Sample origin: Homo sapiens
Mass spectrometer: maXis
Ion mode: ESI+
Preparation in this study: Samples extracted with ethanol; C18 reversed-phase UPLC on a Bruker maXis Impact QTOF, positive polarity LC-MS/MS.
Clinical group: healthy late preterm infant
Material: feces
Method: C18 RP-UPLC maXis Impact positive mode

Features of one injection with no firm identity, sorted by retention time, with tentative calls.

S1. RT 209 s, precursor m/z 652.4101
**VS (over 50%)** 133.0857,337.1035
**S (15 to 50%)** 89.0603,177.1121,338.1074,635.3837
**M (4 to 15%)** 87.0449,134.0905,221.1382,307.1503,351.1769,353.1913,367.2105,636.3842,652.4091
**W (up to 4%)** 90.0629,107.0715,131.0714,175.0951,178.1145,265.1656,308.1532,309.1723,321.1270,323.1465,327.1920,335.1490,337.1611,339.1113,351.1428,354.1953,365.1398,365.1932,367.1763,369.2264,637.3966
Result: The ion is C28H62NO15+. Class: Organooxygen compounds. Estimated probability 0.98.
Annotated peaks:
87.0449 C4H7O2+
89.0603 C4H9O2+
133.0857 C6H13O3+
177.1121 C8H17O4+
221.1382 C10H21O5+
307.1503 C24H19+
353.1913 C26H25O+
635.3837 C28H59O15+ loss of NH3
652.4091 C28H62NO15+ precursor

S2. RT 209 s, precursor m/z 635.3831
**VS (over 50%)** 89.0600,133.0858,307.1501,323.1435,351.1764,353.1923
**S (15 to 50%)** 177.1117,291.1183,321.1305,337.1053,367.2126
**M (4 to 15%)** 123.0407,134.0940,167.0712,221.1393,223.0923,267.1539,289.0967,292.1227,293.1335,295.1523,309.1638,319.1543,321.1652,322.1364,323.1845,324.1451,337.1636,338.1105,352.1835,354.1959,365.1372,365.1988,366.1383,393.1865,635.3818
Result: Tentative composition C28H59O15+. A better scan would help confirm this.

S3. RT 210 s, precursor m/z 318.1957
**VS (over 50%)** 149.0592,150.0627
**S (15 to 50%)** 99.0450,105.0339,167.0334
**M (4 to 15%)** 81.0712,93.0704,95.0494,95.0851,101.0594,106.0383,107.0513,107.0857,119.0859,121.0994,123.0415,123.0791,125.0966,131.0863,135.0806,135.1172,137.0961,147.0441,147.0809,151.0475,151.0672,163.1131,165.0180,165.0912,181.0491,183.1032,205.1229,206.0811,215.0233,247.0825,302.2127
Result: By mass alone: 131.0863 C10H11+, 93.0704 C7H9+, 81.0712 C6H9+.

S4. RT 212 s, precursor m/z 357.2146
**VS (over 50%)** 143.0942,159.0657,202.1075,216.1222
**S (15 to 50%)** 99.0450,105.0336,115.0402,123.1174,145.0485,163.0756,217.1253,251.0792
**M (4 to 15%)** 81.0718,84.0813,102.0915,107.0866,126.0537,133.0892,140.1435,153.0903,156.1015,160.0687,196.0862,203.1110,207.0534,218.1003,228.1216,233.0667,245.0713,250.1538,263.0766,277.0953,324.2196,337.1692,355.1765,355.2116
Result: Reads as magnesium adduct ion (MgC17H34N2O2Cl+). Estimated probability 0.51.

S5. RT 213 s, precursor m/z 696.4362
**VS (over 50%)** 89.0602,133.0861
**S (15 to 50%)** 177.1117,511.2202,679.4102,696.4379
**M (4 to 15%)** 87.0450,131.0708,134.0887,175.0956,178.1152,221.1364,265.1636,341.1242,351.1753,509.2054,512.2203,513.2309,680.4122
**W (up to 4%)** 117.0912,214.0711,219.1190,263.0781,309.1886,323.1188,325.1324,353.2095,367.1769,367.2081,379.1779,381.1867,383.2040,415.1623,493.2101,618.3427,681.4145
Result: Likely HO-PEG15-OH, OCCOCCOCCOCCOCCOCCOCCOCCOCCOCCOCCOCCOCCOCCOCCO or a close isomer (C30H62O16, [M+NH4]+). Class: Organooxygen compounds. Estimated probability 0.79.
Candidates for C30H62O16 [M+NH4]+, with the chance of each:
HO-PEG15-OH, OCCOCCOCCOCCOCCOCCOCCOCCOCCOCCOCCOCCOCCOCCOCCO 43%
not listed 57%
Annotated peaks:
87.0450 C4H7O2+
89.0602 C4H9O2+
131.0708 C6H11O3+
133.0861 C6H13O3+
175.0956 C8H15O4+
177.1117 C8H17O4+
265.1636 C12H25O6+
341.1242 C16H21O8+
351.1753 C26H23O+
512.2203 C17H38NO16+
679.4102 C30H63O16+ loss of NH3
696.4379 C30H66NO16+ precursor

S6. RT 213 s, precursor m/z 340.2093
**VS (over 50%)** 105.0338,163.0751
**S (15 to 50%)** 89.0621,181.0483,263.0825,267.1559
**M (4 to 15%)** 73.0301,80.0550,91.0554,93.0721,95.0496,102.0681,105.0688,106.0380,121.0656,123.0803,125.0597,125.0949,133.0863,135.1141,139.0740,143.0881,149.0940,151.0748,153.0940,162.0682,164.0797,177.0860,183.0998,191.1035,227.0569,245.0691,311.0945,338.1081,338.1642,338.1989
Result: By mass alone: 91.0554 C7H7+, 73.0301 C3H5O2+.

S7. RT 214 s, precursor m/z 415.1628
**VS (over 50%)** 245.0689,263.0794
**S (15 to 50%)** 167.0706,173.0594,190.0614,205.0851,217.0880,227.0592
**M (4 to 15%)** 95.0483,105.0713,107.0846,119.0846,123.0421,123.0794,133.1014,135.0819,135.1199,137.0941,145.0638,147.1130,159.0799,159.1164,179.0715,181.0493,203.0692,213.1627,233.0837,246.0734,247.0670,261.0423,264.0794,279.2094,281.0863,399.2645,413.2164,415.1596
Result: Likely metal adduct ion. Estimated probability 0.81.

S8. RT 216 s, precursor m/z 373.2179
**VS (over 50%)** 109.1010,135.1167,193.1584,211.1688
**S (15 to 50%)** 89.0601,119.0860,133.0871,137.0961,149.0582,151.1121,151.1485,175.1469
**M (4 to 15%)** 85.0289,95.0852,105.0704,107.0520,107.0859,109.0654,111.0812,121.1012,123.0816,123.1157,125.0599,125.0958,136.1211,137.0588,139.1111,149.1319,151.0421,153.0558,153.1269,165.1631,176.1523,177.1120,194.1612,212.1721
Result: C19H33O7+; most likely C19H32O7 as [M+H]+. No structure assigned. Class: Fatty Acyls. Estimated probability 0.95.
Candidates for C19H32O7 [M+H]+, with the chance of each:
CC1=CC(=O)CC(C)(C)C1CCC(C)OC1OC(CO)C(O)C(O)C1O 12%
not listed 88%
Annotated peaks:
85.0289 C4H5O2+
89.0601 C4H9O2+
95.0852 C7H11+
105.0704 C8H9+
107.0859 C8H11+
109.0654 C7H9O+
109.1010 C8H13+
111.0812 C7H11O+
119.0860 C9H11+
121.1012 C9H13+
123.0816 C8H11O+
125.0599 C7H9O2+
125.0958 C8H13O+
133.0871 C6H13O3+
135.1167 C10H15+
137.0588 C8H9O2+
137.0961 C9H13O+
139.1111 C9H15O+
149.1319 C11H17+
151.1121 C10H15O+
151.1485 C11H19+
153.0558 C8H9O3+
153.1269 C10H17O+
165.1631 C12H21+
177.1120 C8H17O4+
193.1584 C13H21O+
211.1688 C13H23O2+

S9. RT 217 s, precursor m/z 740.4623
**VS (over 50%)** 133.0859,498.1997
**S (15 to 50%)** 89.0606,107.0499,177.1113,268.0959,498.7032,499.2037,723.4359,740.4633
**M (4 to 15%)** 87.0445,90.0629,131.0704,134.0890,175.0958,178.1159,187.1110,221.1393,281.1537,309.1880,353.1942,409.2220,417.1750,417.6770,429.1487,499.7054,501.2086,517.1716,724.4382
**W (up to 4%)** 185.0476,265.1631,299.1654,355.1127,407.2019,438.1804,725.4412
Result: Tentatively HO-PEG16-OH, OCCOCCOCCOCCOCCOCCOCCOCCOCCOCCOCCOCCOCCOCCOCCOCCO (C32H66O17, [M+NH4]+). A better scan would help confirm this. Estimated probability 0.64.
Candidates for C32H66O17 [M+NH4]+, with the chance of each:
HO-PEG16-OH, OCCOCCOCCOCCOCCOCCOCCOCCOCCOCCOCCOCCOCCOCCOCCOCCO 64%
not listed 36%
Annotated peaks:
87.0445 C4H7O2+
89.0606 C4H9O2+
107.0499 C7H7O+
131.0704 C6H11O3+
133.0859 C6H13O3+
175.0958 C8H15O4+
177.1113 C8H17O4+
187.1110 C13H15O+
221.1393 C10H21O5+
281.1537 C19H21O2+
309.1880 C21H25O2+
723.4359 C32H67O17+ loss of NH3
740.4633 C32H70NO17+ precursor

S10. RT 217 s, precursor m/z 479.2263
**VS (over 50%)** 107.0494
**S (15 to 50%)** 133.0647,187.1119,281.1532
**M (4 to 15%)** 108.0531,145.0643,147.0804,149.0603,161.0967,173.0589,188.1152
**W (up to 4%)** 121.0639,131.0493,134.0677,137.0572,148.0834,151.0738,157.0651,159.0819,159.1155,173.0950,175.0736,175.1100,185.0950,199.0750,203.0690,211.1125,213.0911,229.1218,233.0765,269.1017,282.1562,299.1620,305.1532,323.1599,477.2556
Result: [M+H]+ of C25H34O9; a weak lead is OCC1OC(OC(CCc2ccc(O)cc2)CC(O)CCc2ccc(O)cc2)C(O)C(O)C1O or something close to it. Estimated probability 0.60.
Candidates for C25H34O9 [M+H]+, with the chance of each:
OCC1OC(OC(CCc2ccc(O)cc2)CC(O)CCc2ccc(O)cc2)C(O)C(O)C1O 60%
OCC1OC(OC(CCCCc2ccc(O)c(O)c2)CCc2ccc(O)cc2)C(O)C(O)C1O 5%
not listed 35%
Annotated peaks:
107.0494 C7H7O+
133.0647 C9H9O+
145.0643 C10H9O+
147.0804 C10H11O+
149.0603 C9H9O2+
161.0967 C11H13O+
173.0589 C11H9O2+
187.1119 C13H15O+
281.1532 C19H21O2+

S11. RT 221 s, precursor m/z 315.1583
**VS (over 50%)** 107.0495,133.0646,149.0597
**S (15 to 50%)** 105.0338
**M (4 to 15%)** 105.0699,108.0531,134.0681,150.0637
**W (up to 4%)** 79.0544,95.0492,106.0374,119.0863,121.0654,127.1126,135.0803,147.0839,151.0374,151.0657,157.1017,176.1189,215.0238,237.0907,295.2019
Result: Likely Platyphyllonol, O=C(CCc1ccc(O)cc1)CC(O)CCc1ccc(O)cc1 or a close isomer (C19H22O4, [M+H]+). Class: Diarylheptanoids. Estimated probability 0.83.
Candidates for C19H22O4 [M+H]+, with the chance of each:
Platyphyllonol, O=C(CCc1ccc(O)cc1)CC(O)CCc1ccc(O)cc1 23%
not listed 77%
Annotated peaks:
105.0338 C7H5O+
105.0699 C8H9+
107.0495 C7H7O+
133.0646 C9H9O+
149.0597 C9H9O2+

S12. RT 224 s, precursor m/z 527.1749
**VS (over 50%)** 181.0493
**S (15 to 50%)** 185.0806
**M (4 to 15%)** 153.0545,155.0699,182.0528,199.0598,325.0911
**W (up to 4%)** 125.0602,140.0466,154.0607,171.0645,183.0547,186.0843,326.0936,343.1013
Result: [M+H]+ of C24H30O13; a weak lead is COc1cc(C(=O)OCC2OC(Oc3cc(OC)c(OC)c(OC)c3)C(O)C(O)C2O)cc(OC)c1O or something close to it. Class: Tannins. Estimated probability 0.53.
Candidates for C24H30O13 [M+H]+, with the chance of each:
COc1cc(C(=O)OCC2OC(Oc3cc(OC)c(OC)c(OC)c3)C(O)C(O)C2O)cc(OC)c1O 12%
COc1cc(OC)c(OC2OC(COC(=O)c3cc(OC)c(O)c(OC)c3)C(O)C(O)C2O)c(OC)c1 (in silico) 4%
not listed 84%
Annotated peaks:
153.0545 C8H9O3+
155.0699 C8H11O3+
181.0493 C9H9O4+
185.0806 C9H13O4+
199.0598 C9H11O5+
325.0911 C15H17O8+

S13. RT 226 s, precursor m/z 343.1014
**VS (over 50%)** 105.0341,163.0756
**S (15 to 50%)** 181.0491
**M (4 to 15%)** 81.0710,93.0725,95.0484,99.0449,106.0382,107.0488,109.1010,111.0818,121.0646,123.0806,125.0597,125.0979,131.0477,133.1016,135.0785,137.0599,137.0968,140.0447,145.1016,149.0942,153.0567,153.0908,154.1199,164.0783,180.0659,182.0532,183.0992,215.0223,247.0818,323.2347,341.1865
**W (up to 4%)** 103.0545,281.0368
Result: C15H19O9+; most likely C15H20O10 as [M+H-H2O]+. No structure assigned. A better scan would help confirm this. Estimated probability 0.75.
Candidates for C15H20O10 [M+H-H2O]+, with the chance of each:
COc1cc(C(=O)OCC2OC(O)C(O)C(O)C2O)cc(OC)c1O 24%
Benzoic acid + 1O, 2MeO, O-Hex, COc1cc(C(=O)OC2OC(CO)C(O)C(O)C2O)cc(OC)c1O 7%
COc1cc(C(=O)OC2C(O)OC(CO)C(O)C2O)cc(OC)c1O 4%
COc1cc(C(=O)OC2C(O)C(O)OC(CO)C2O)cc(OC)c1O (in silico) 3%
not listed 62%
Annotated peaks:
81.0710 C6H9+
95.0484 C6H7O+
99.0449 C5H7O2+
105.0341 C7H5O+
107.0488 C7H7O+
109.1010 C8H13+
111.0818 C7H11O+
121.0646 C8H9O+
123.0806 C8H11O+
125.0597 C7H9O2+
125.0979 C8H13O+
133.1016 C10H13+
137.0599 C8H9O2+
137.0968 C9H13O+
145.1016 C11H13+
153.0567 C8H9O3+
153.0908 C9H13O2+
163.0756 C10H11O2+
181.0491 C9H9O4+
247.0818 C10H15O7+ loss of C5H4O2

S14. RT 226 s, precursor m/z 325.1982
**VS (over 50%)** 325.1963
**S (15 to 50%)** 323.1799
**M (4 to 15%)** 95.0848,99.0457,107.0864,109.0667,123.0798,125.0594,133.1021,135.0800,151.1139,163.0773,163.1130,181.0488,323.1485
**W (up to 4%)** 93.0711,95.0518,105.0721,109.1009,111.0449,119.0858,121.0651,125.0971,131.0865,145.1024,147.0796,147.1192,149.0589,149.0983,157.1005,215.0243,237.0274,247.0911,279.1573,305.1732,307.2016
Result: Precursor loses C2H6O to 279.1573. By mass alone: 151.1139 C10H15O+, 145.1024 C11H13+, 133.1021 C10H13+, 131.0865 C10H11+, 109.0667 C7H9O+, 107.0864 C8H11+, 99.0457 C5H7O2+, 93.0711 C7H9+.

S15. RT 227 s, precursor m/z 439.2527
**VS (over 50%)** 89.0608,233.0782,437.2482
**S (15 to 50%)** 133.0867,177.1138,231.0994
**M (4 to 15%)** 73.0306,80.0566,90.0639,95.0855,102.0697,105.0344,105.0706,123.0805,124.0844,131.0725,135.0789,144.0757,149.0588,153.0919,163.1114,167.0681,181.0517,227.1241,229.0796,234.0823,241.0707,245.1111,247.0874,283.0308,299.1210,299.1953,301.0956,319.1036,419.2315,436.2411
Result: By mass alone: 105.0706 C8H9+, 89.0608 C4H9O2+. Often a marker: 89.0608 (polyethylene glycol unit); isomers are possible.
